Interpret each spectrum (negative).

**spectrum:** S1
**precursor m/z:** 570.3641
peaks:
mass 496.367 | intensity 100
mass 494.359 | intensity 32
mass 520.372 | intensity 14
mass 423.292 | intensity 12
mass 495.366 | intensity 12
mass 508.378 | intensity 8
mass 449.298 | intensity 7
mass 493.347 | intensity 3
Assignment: Mass differences fit C2H2O3 to 496.367. Tentative composition C27H55NO9P-. The selected precursor is its M+2 isotope peak. Eluted at 185 s. Collision energy 30.

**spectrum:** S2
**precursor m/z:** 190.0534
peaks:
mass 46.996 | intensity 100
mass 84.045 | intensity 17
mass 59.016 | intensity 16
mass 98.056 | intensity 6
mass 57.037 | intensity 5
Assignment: Fragments: 84.045 C4H6NO-, 46.996 CH3S-. [M-H]- of C7H13NO3S; best candidate, uncertain: N-acetyl-dl-methionine, CSCCC(NC(C)=O)C(=O)O. Likely class: Carboxylic acids and derivatives. Confidence 0.69. Eluted at 185 s. Collision energy 30.
Ranked candidates for C7H13NO3S [M-H]-: N-acetyl-dl-methionine, CSCCC(NC(C)=O)C(=O)O, p=69%; not listed, p=31%

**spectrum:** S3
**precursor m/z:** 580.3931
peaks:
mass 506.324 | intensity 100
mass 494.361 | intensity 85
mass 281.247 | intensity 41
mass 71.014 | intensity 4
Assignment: Tentative formulas, best first: C29H59NO8P- (score 0.35, explains 97%). Eluted at 185 s. Collision energy 30.

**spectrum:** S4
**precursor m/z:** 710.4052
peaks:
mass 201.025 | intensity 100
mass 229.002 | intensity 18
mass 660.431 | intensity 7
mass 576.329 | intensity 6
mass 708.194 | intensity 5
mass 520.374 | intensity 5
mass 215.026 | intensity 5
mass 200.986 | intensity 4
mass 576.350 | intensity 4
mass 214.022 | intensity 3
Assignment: Tentative formulas, best first: C34H64NO12S- (score 0.12, explains 93%). Eluted at 186 s. Collision energy 30.

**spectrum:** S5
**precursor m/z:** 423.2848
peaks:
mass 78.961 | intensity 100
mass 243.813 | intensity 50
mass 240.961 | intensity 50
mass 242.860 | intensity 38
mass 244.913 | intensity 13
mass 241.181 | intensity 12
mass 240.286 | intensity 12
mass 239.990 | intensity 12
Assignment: Tentative composition C21H44O6P-. Possibly formed in the source. Eluted at 187 s. Collision energy 30.

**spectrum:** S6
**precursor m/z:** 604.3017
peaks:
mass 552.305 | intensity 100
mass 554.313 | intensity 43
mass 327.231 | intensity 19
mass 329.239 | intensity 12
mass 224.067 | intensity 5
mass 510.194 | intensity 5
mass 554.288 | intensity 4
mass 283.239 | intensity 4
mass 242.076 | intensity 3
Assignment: Tentative composition C30H50ClNO7P-. The selected precursor is its M+2 isotope peak. Confidence 0.51. Eluted at 183 s. Collision energy 30.

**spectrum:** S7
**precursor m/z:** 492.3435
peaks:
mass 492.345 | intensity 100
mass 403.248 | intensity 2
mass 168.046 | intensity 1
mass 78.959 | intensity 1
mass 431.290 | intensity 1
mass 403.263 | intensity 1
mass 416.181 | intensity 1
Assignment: Tentative composition C25H51NO6P-. Confidence 0.55. Eluted at 187 s. Collision energy 30.
Ranked candidates for C25H52NO6P [M-H]-: CCCCCCCCCCCCCCCCC=COCC(O)COP(=O)(O)OCCN(C)C, p=14%; not listed, p=86%

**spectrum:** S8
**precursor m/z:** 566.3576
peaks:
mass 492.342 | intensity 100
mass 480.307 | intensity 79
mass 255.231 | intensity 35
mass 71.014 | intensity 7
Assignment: Low-mass fragments fit 71.014 C3H3O2-. Tentative formulas, best first: C31H53NO6P- (score 0.64, explains 100%). Top candidate: [M-H]- of C31H54NO6P. Eluted at 186 s. Collision energy 30.

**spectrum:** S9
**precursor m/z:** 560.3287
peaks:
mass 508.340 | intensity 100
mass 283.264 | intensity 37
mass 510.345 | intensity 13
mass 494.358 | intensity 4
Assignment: Tentative composition C26H54ClNO7P-. The selected precursor is its M+2 isotope peak. Eluted at 184 s. Collision energy 30.

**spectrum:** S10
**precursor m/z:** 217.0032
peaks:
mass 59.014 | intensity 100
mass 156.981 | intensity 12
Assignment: Low-mass fragments fit 59.014 C2H3O2-. Tentative formulas, best first: C5H5N4O4S- (score 0.56, explains 88%); C4H11O6P2- (score 0.42, explains 88%). Top candidate: [M-H]- of C5H6N4O4S. Eluted at 185 s. Collision energy 30.

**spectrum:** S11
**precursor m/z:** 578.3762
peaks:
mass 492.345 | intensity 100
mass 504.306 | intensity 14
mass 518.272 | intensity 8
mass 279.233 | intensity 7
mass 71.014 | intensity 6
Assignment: Ion C29H57NO8P-, likely [M-H]- of C29H58NO8P; structure open. Likely class: Glycerophospholipids. Confidence 0.73. Eluted at 186 s. Collision energy 30.

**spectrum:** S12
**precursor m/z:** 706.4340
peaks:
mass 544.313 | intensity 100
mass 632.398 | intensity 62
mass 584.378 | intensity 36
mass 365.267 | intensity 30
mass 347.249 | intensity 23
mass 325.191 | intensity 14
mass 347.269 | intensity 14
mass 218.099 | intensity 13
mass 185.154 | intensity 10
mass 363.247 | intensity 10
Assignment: Tentative formulas, best first: C35H64NO13- (score 0.52, explains 96%). If C35H64NO13-: fragment formulas: 632.398 C32H58NO11-, 584.378 C31H54NO9-, 544.313 C27H46NO10-, 365.267 C22H37O4-, 218.099 C16H12N-, 185.154 C11H21O2-. Eluted at 187 s. Collision energy 30.

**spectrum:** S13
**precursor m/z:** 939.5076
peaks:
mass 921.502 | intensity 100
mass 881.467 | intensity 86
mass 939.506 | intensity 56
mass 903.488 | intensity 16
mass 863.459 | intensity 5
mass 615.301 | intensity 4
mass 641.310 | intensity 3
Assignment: Mass differences fit H2O to 921.502, 2 H2O to 903.488. Eluted at 187 s. Collision energy 30.

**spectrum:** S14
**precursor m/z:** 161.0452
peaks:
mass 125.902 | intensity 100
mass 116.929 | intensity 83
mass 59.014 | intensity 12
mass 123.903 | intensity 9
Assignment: Tentative composition C6H9O5-. Another ion of the same compound would help confirm this. Some main peaks are unassigned, so the spectrum may be mixed. Eluted at 185 s. Collision energy 30.

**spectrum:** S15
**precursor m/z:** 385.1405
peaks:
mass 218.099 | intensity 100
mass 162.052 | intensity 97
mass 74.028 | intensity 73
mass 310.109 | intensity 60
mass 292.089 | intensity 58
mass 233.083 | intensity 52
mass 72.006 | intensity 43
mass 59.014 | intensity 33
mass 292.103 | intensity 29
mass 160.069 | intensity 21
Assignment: Mass differences fit C2H5NO2 to 310.109. Low-mass fragments fit 59.014 C2H3O2-. Eluted at 184 s. Collision energy 30.

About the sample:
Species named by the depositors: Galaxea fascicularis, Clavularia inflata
Mass spectrometer: ABI Sciex 6600 TripleTOF
Preparation in this study: Frozen holobiont ground, extracted with methanol/acetonitrile/water (2:2:1), dried, reconstituted in acetonitrile/water; HILIC (BEH Amide) LC-MS/MS on TripleTOF 6600, IDA, positive and negative modes.
Time: 72 h
Method: HILIC, negative mode
Material: whole coral holobiont
Treatment: heat stress (33 °C)
Sample: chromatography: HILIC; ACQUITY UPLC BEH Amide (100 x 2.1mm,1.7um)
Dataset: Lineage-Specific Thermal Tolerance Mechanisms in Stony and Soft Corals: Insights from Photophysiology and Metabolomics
